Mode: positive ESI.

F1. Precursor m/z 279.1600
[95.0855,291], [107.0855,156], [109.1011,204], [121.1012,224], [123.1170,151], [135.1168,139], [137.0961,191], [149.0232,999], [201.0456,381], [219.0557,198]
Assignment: Ion formula probably C16H23O4+. (p = 0.66). tR 55.2 min.
Peak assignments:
- m/z 95.0855 C7H11+
- m/z 107.0855 C8H11+
- m/z 109.1011 C8H13+
- m/z 121.1012 C9H13+
- m/z 123.1170 C9H15+
- m/z 135.1168 C10H15+
- m/z 137.0961 C9H13O+
- m/z 149.0232 C8H5O3+

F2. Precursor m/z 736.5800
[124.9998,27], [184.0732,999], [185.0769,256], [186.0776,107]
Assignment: Tentatively the lipid PC O-32:0;O (C40H82NO8P, [M+H]+). (p = 0.83). tR 55.8 min.
Peak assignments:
- m/z 184.0732 C5H15NO4P+

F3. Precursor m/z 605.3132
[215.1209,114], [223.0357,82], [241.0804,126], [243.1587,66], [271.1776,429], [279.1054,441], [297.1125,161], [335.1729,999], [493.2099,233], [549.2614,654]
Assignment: Composition C33H51O6P2+; not identified further. A better scan would help confirm this. tR 56.1 min.

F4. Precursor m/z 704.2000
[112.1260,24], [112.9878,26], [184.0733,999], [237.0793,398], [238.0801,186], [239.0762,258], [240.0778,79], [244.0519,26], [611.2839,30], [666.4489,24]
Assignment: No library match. Tentative formulas, best first: C27H39NNaO19+ (score 0.27, explains 87%). tR 56.4 min.

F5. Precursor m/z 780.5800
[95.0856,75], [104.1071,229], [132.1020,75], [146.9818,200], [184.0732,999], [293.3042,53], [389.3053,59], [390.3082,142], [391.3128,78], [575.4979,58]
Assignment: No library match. No formula scored well. Small ions: 132.1020 C6H14NO2+, 104.1071 C5H14NO+, 95.0856 C7H11+. tR 56.9 min.

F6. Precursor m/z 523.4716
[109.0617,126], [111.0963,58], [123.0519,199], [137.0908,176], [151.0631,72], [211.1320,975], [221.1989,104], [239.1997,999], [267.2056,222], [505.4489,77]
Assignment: Ion formula probably C33H63O4+. tR 57.0 min.
Peak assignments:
- m/z 211.1320 C12H19O3+
- m/z 239.1997 C15H27O2+

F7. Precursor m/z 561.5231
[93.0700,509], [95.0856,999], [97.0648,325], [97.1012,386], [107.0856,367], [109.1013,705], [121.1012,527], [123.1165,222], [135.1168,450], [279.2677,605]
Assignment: Ion C37H69O3+, likely [M+H]+ of C37H68O3; structure open. (p = 0.80). tR 57.1 min.
Peak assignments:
- m/z 93.0700 C7H9+
- m/z 95.0856 C7H11+
- m/z 97.0648 C6H9O+
- m/z 97.1012 C7H13+
- m/z 107.0856 C8H11+
- m/z 109.1013 C8H13+
- m/z 121.1012 C9H13+
- m/z 123.1165 C9H15+
- m/z 135.1168 C10H15+
- m/z 279.2677 C19H35O+

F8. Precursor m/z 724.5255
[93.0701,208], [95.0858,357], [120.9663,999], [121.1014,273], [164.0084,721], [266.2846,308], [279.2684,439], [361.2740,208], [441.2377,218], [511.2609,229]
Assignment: Composition C39H76NNaO7P+; not identified further. (p = 0.95). tR 57.1 min.
Peak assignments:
- m/z 93.0701 C7H9+
- m/z 95.0858 C7H11+
- m/z 121.1014 C9H13+
- m/z 164.0084 C2H8NNaO4P+
- m/z 266.2846 C18H36N+
- m/z 279.2684 C19H35O+
- m/z 361.2740 C23H37O3+
- m/z 441.2377 C21H39NaO6P+

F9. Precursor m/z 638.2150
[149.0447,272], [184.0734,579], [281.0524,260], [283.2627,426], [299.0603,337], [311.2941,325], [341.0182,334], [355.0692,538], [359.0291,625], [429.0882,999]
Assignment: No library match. No formula scored well. tR 57.3 min.

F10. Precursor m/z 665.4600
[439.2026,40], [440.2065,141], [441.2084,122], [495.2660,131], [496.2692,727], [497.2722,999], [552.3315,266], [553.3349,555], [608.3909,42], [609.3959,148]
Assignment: Ion formula probably C42H64O4P+. What was isolated is the M+2 isotope of that ion. tR 57.6 min.

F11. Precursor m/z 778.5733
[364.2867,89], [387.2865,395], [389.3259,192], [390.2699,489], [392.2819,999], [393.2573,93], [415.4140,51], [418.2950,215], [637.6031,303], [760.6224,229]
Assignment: Ion formula probably C45H81NO7P+. tR 57.7 min.

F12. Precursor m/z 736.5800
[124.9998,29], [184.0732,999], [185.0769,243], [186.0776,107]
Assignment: Tentatively the lipid PC O-32:0;O (C40H82NO8P, [M+H]+). (p = 0.83). tR 58.2 min.
Peak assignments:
- m/z 184.0732 C5H15NO4P+

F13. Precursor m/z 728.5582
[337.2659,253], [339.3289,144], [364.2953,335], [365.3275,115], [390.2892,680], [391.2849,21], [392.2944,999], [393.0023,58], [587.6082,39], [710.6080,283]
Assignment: Ion formula probably C41H79NO7P+. (p = 0.76). tR 58.2 min.

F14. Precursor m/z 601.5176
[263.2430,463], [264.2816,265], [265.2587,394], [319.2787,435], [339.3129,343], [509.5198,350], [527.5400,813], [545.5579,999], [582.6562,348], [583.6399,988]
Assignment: Ion formula probably C39H69O4+. Much of the strong signal is not assigned to this ion. tR 58.4 min.

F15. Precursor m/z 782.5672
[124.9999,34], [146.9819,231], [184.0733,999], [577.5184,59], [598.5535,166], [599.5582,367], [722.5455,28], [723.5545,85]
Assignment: Tentatively the lipid PC 36:4 (C44H80NO8P, [M+H]+). A better scan would help confirm this. (p = 0.67). tR 58.5 min.
Peak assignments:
- m/z 184.0733 C5H15NO4P+
- m/z 577.5184 C37H69O4+
- m/z 599.5582 C37H75O5+

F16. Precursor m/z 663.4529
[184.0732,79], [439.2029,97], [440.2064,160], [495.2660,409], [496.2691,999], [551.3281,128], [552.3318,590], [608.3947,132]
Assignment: Tentatively Tris(2,4-di-tert-butylphenyl)phosphate, CC(C)(C)c1ccc(OP(=O)(Oc2ccc(C(C)(C)C)cc2C(C)(C)C)Oc2ccc(C(C)(C)C)cc2C(C)(C)C)c(C(C)(C)C)c1 (C42H63O4P, [M+H]+). tR 58.5 min.

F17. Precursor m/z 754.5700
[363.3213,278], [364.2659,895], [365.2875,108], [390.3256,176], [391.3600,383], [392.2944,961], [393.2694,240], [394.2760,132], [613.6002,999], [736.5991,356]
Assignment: Ion formula probably C43H81NO7P+. A better scan would help confirm this. tR 58.6 min.

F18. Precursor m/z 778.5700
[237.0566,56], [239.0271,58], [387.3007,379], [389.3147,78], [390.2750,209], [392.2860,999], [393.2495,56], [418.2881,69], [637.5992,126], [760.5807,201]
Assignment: Ion formula probably C45H81NO7P+. A better scan would help confirm this. (p = 0.78). tR 58.7 min.
Peak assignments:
- m/z 387.3007 C22H44O3P+
- m/z 390.2750 C20H41NO4P+

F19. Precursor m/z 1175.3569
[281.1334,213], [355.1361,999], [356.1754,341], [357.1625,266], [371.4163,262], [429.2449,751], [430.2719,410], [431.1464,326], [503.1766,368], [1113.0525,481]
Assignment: Ion formula probably C56H64NaO26+. (p = 0.54). tR 59.0 min.
Peak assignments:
- m/z 281.1334 C22H17+
- m/z 355.1361 C15H24NaO8+
- m/z 430.2719 C26H38O5+•
- m/z 431.1464 C24H24NaO6+

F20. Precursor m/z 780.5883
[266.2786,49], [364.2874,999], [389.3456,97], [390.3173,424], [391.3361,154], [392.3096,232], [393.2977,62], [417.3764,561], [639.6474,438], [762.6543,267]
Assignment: Ion formula probably C45H83NO7P+. (p = 0.64). tR 59.1 min.
Peak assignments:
- m/z 390.3173 C28H40N+
- m/z 391.3361 C29H43+

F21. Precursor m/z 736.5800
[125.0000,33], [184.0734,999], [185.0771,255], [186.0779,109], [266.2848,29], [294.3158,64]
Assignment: Tentatively the lipid PC O-32:0;O (C40H82NO8P, [M+H]+). (p = 0.83). tR 59.3 min.
Peak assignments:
- m/z 184.0734 C5H15NO4P+
- m/z 294.3158 C20H40N+

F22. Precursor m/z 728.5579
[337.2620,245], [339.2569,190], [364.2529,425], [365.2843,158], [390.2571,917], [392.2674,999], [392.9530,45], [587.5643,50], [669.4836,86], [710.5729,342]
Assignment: Ion formula probably C41H79NO7P+. A better scan would help confirm this. (p = 0.84). tR 59.4 min.
Peak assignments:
- m/z 337.2620 C20H35NO3+•
- m/z 339.2569 C23H33NO+•
- m/z 365.2843 C26H37O+
- m/z 669.4836 C38H70O7P+

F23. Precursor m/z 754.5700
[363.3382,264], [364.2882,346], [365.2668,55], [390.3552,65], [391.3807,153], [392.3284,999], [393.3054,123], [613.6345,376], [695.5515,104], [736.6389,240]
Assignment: Composition C43H81NO7P+; not identified further. Class: Glycerophospholipids. A better scan would help confirm this. (p = 0.98). tR 59.6 min.
Peak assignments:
- m/z 392.3284 C21H47NO3P+

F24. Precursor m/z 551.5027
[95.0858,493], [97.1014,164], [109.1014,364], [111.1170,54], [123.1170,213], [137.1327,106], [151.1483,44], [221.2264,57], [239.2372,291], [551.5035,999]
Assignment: Composition C35H67O4+; not identified further. (p = 1.00). tR 59.6 min.
Peak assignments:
- m/z 95.0858 C7H11+
- m/z 97.1014 C7H13+
- m/z 109.1014 C8H13+
- m/z 111.1170 C8H15+
- m/z 123.1170 C9H15+
- m/z 137.1327 C10H17+
- m/z 151.1483 C11H19+
- m/z 221.2264 C16H29+
- m/z 239.2372 C16H31O+
- m/z 551.5035 precursor

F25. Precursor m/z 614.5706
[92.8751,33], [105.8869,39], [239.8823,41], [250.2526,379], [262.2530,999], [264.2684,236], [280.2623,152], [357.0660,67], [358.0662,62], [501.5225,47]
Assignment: Probably Cer 37:0;O4, C37H75NO5, as [M+H]+. A better scan would help confirm this. (p = 0.70). tR 59.7 min.
Peak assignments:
- m/z 250.2526 C17H32N+
- m/z 262.2530 C18H32N+
- m/z 264.2684 C18H34N+
- m/z 280.2623 C18H34NO+

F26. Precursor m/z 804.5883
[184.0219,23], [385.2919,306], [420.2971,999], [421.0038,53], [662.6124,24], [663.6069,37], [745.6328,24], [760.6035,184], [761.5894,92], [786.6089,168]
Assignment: Composition C47H83NO7P+; not identified further. A better scan would help confirm this. tR 59.7 min.

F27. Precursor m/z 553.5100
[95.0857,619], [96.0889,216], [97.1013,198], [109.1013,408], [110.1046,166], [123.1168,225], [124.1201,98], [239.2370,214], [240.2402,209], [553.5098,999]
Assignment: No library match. No formula scored well. Small ions: 123.1168 C9H15+, 109.1013 C8H13+, 97.1013 C7H13+, 95.0857 C7H11+. tR 59.8 min.

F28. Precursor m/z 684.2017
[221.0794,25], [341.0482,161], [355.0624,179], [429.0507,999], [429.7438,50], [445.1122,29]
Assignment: Likely siloxane background ion. A better scan would help confirm this. (p = 0.93). tR 59.9 min.

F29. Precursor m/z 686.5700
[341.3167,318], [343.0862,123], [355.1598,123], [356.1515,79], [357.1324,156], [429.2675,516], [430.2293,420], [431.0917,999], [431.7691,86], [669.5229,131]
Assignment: Composition C43H76NO5+; not identified further. A better scan would help confirm this. Much of the strong signal is not assigned to this ion. tR 59.9 min.

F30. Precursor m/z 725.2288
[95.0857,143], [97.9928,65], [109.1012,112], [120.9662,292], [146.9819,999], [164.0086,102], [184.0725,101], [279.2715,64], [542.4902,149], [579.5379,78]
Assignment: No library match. No formula scored well. Small ions: 109.1012 C8H13+, 95.0857 C7H11+. tR 59.9 min.

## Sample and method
Organism: Mus musculus
MS platform: LTQ Orbitrap Velos
Time: 7 days
Material: lung
Method: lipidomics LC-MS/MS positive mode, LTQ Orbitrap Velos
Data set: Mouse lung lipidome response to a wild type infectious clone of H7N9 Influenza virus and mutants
